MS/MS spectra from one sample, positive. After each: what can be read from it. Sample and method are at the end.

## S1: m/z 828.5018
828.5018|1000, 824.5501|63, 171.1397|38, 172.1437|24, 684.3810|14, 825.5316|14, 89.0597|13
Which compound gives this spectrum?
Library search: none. No formula scored well. Fragments with one fitting formula: 172.1437 C8H18N3O+, 89.0597 C4H9O2+. Often a marker: 89.0597 (polyethylene glycol unit); isomers are possible. RT 302 s.

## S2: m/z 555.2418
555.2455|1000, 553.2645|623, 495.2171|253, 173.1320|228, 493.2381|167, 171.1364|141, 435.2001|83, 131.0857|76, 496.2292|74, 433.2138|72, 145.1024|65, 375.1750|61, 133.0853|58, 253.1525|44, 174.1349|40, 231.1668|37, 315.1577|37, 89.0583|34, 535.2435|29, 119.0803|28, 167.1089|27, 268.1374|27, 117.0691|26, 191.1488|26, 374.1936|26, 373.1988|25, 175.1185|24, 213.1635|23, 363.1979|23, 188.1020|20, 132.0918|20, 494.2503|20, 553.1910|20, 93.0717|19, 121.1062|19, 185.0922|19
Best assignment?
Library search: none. No formula scored well. Fragments with one fitting formula: 173.1320 C13H17+, 131.0857 C10H11+. RT 305 s.

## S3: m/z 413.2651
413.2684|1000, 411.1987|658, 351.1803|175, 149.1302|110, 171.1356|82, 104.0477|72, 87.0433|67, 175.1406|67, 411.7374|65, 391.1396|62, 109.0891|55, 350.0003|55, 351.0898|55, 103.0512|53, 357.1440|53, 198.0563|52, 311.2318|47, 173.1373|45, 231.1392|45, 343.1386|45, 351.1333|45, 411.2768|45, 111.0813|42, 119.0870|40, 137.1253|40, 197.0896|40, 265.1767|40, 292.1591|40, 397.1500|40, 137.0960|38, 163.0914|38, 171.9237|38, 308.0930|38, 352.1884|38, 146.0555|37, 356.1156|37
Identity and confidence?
Tentative composition C24H38NaO4+. A better scan would help confirm this. RT 305 s.

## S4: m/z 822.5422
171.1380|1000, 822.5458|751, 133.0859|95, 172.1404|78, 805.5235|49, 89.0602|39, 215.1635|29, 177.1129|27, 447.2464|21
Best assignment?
[M+NH4]+ of C38H76O17, probably CCCCCCCC(=O)OCCOCCOCCOCCOCCOCCOCCOCCOCCOCCOCCOCCOCCOCCOCCO. (p = 0.73). RT 303 s.
Structure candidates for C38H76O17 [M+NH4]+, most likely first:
  CCCCCCCC(=O)OCCOCCOCCOCCOCCOCCOCCOCCOCCOCCOCCOCCOCCOCCOCCO: 73%
  CCCCC(CC)C(=O)OCCOCCOCCOCCOCCOCCOCCOCCOCCOCCOCCOCCOCCOCCOCCO: 4%
  none of these: 23%
Assigned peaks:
  822.5458 C38H80NO17+ (precursor)
  171.1380 C10H19O2+

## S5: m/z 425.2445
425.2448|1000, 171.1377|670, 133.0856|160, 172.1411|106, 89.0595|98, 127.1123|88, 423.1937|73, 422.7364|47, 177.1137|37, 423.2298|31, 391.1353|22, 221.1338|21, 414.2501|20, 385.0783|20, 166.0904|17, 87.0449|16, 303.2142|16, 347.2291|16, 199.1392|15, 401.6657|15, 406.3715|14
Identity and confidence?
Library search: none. No formula scored well. Fragments with one fitting formula: 127.1123 C8H15O+, 89.0595 C4H9O2+. RT 302 s.

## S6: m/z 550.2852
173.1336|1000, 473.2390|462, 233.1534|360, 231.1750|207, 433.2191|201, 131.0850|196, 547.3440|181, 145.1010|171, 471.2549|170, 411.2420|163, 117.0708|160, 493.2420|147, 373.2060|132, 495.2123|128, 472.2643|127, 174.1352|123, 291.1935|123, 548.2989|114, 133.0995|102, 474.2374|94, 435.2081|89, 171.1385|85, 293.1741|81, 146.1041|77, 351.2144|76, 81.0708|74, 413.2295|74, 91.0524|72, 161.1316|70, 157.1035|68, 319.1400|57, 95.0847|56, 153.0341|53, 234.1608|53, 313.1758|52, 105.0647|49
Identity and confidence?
Tentative composition C25H44NO12+. A better scan would help confirm this. RT 305 s.

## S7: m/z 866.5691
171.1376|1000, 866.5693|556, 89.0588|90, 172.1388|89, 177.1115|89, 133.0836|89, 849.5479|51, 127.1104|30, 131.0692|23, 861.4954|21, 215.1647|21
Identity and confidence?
[M+NH4]+ of C40H80O18, probably CCCCCCCC(=O)OCCOCCOCCOCCOCCOCCOCCOCCOCCOCCOCCOCCOCCOCCOCCOCCO. (p = 0.70). RT 303 s.
Structure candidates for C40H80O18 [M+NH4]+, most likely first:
  CCCCCCCC(=O)OCCOCCOCCOCCOCCOCCOCCOCCOCCOCCOCCOCCOCCOCCOCCOCCO: 70%
  none of these: 30%
Assigned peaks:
  866.5693 C40H84NO18+ (precursor)
  171.1376 C10H19O2+
  89.0588 C4H9O2+

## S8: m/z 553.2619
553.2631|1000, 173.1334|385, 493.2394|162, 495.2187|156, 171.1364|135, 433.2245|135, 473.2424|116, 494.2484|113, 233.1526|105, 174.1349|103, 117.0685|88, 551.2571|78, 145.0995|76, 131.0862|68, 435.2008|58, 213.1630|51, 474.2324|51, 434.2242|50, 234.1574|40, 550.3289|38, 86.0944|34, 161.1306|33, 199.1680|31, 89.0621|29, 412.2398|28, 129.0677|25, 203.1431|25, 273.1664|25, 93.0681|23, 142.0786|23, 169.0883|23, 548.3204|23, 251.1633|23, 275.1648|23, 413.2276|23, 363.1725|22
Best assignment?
Tentative composition C26H42NaO11+. A better scan would help confirm this. RT 305 s.

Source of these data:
Source: Homo sapiens
Acquired on: maXis impact HD
Method: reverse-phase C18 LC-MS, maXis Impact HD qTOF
Material: stool (fecal swab)
Extract: 90% ethanol-water
Project: American Gut Phase 1 - Metabolomics
Keywords: human, stool, fecal, metabolome
